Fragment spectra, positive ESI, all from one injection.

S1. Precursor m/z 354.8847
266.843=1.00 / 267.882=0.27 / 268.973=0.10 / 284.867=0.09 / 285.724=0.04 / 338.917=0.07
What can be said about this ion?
Likely inorganic or metal-containing ion. (p = 0.65). Retention time: 180 s.

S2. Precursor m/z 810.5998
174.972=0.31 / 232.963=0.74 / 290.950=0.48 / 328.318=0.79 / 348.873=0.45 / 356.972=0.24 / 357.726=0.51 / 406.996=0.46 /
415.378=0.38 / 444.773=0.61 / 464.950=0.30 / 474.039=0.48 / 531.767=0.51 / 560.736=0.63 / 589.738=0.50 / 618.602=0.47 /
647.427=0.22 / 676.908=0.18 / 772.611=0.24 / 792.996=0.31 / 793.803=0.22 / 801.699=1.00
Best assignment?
Peaks explained: 618.602 C44H76N+, 415.378 C25H51O4+, 328.318 C20H42NO2+. Tentative composition C46H85NO8P+. Much of the strong signal is not assigned to this ion. Retention time: 257 s.

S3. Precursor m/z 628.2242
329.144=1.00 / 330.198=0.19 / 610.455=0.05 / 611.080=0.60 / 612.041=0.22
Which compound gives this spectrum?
Tentative composition C28H38NO15+. (p = 0.66). Retention time: 559 s.

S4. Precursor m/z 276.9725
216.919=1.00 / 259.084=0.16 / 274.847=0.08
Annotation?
Likely inorganic or metal-containing ion. (p = 0.65). Retention time: 877 s.

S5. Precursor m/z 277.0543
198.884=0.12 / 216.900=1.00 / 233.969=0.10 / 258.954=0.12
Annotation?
Likely inorganic or metal-containing ion. (p = 0.65). Retention time: 970 s.

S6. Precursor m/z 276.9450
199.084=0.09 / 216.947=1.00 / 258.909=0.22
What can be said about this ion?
Likely inorganic or metal-containing ion. (p = 0.65). Retention time: 1000 s.

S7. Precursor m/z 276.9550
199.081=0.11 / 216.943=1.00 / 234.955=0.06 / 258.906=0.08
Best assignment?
Likely inorganic or metal-containing ion. (p = 0.65). Retention time: 1026 s.

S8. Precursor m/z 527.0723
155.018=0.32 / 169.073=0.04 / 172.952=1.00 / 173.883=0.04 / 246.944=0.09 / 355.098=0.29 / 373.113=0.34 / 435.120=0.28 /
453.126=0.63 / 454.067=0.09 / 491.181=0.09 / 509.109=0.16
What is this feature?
Peaks explained: 172.952 C2H3Cl2N2O3+, 155.018 C4H6ClF2N2+. Tentative composition C24H20Cl2F3N2O4+. (p = 0.65). Retention time: 1263 s.
Possible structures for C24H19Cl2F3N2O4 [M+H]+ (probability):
Cc1cc(C(F)(F)F)c(-c2ccc(CC(NC(=O)c3c(Cl)cccc3Cl)C(=O)O)cc2)c(=O)n1C (0.38)
Cc1cc(C(F)(F)F)n(C)c(=O)c1-c1ccc(CC(NC(=O)c2c(Cl)cccc2Cl)C(=O)O)cc1 (0.04)
other (0.58)

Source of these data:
Organism or sample type: Natranaeroarchaeum aerophilus
Acquired on: LTQ XL
Run details: material: archaeal biomass lipid extract; setting: hypersaline lake isolate
Dataset: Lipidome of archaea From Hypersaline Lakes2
